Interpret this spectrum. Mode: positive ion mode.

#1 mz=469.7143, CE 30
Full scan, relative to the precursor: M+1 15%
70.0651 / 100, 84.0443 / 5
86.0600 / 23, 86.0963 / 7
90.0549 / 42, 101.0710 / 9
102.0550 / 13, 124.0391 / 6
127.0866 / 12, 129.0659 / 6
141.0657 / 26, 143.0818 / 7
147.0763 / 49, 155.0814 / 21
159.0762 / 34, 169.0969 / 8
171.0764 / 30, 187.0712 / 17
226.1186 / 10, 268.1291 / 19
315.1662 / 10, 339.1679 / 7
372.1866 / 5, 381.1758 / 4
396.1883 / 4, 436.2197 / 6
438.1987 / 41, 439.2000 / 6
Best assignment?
Likely multiply charged ion. This ion alone may not settle the call. Elutes at 3.0 min.

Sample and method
Organism: Lacticaseibacillus casei
Mass spectrometer: Thermo Orbitrap Exploris 120
Sample metadata: dose: 1.5 mM; time: 2 hours; genotype: evolved strain; medium: MRS; material: bacterial cells; method: positive ion mode, reversed phase; treatment: hydrogen peroxide oxidative stress
Data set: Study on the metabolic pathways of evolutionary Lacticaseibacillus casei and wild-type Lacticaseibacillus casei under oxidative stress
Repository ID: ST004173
